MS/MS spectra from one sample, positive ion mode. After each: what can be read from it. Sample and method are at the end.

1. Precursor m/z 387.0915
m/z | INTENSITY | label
117.0321 | 4 | 
145.0271 | 23 | C9H5O2+
149.0618 | 2 | 
177.0543 | 100 | C10H9O3+
178.0551 | 15 | 
Result: Tentatively O-Feruloylgalactaric acid, COc1cc(C=CC(=O)OC(C(=O)O)C(O)C(O)C(O)C(=O)O)ccc1O (C16H18O11, [M+H]+). It comes off at 98 s.
Candidates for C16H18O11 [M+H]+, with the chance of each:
- O-Feruloylgalactaric acid, COc1cc(C=CC(=O)OC(C(=O)O)C(O)C(O)C(O)C(=O)O)ccc1O 0.50
- something else 0.50

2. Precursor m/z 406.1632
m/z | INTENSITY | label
145.0273 | 15 | C9H5O2+
156.0821 | 9 | 
162.0210 | 12 | 
174.0940 | 9 | 
177.0536 | 88 | C10H9O3+
179.0508 | 10 | 
259.1102 | 100 | C19H15O+
277.1208 | 9 | C19H17O2+
331.1330 | 14 | C22H19O3+ (loss of C2H5NO2)
406.1635 | 63 | C24H24NO5+ precursor
Result: Ion formula probably C24H24NO5+. A better scan would help confirm this. It comes off at 98 s.

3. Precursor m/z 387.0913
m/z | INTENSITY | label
117.0324 | 3 | 
134.0364 | 2 | 
145.0267 | 18 | C9H5O2+
149.0581 | 3 | 
177.0535 | 100 | C10H9O3+
178.0556 | 11 | 
Result: Tentatively O-Feruloylgalactaric acid, COc1cc(C=CC(=O)OC(C(=O)O)C(O)C(O)C(O)C(=O)O)ccc1O (C16H18O11, [M+H]+). It comes off at 98 s.
Candidates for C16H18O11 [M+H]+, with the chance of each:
- O-Feruloylgalactaric acid, COc1cc(C=CC(=O)OC(C(=O)O)C(O)C(O)C(O)C(=O)O)ccc1O 0.50
- something else 0.50

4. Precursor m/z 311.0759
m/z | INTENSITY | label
85.0266 | 15 | 
91.0529 | 100 | C7H7+
105.0318 | 13 | C7H5O+
111.0103 | 8 | 
171.0638 | 8 | C8H11O4+
171.0997 | 13 | 
183.1009 | 11 | 
213.0368 | 11 | C9H9O6+ (loss of C5H6O2)
247.0616 | 8 | 
285.0975 | 9 | 
Result: Ion formula probably C14H15O8+. It comes off at 98 s.

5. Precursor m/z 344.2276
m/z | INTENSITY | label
89.0591 | 32 | C4H9O2+
91.0535 | 11 | C7H7+
133.0861 | 44 | C6H13O3+
134.0876 | 6 | 
177.1134 | 16 | 
239.1486 | 10 | C10H23O6+
307.1457 | 7 | 
311.0740 | 12 | 
327.2004 | 100 | C14H31O8+ (loss of NH3)
328.2061 | 26 | 
Result: Likely heptaethylene glycol, OCCOCCOCCOCCOCCOCCOCCO (C14H30O8, [M+NH4]+). It comes off at 99 s.
Candidates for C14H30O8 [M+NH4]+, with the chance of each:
- heptaethylene glycol, OCCOCCOCCOCCOCCOCCOCCO 0.82
- something else 0.18

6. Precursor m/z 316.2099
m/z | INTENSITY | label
84.0818 | 25 | C5H10N+
102.0747 | 12 | 
105.0335 | 100 | C7H5O+
123.1147 | 26 | 
128.1076 | 13 | C7H14NO+
139.1113 | 11 | C9H15O+
159.1203 | 11 | 
171.0948 | 37 | 
175.0328 | 11 | 
316.2115 | 42 | C16H30NO5+ precursor
Result: Ion formula probably C16H30NO5+. This spectrum alone may not be enough to confirm it. It comes off at 99 s.

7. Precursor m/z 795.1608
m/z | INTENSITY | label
145.0296 | 12 | 
177.0552 | 45 | C10H9O3+
178.0527 | 15 | 
199.0355 | 19 | C10H8NaO3+
233.0244 | 15 | 
259.1110 | 41 | C19H15O+
406.1619 | 48 | 
407.1676 | 11 | 
409.0715 | 100 | 
410.0785 | 18 | 
Result: Tentatively O-Feruloylgalactaric acid, COc1cc(C=CC(=O)OC(C(=O)O)C(O)C(O)C(O)C(=O)O)ccc1O (C16H18O11, [2M+Na]+). Another ion of the same compound would help confirm this. It comes off at 100 s.

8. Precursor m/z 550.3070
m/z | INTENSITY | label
89.0592 | 21 | C4H9O2+
133.0827 | 11 | 
207.0639 | 15 | C11H11O4+
266.2010 | 4 | 
371.2260 | 100 | C16H35O9+
372.2383 | 27 | C19H34NO6+
373.2309 | 9 | 
493.2015 | 4 | 
548.2783 | 5 | 
550.3073 | 50 | C22H48NO14+ precursor
Result: Composition C22H48NO14+; not identified further. Likely class: Organooxygen compounds. A better scan would help confirm this. It comes off at 102 s.

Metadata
Organism or sample type: Citrus sinensis
MS platform: maXis 4G
Material: leaf
Extract: ethanol (100%)
Dataset: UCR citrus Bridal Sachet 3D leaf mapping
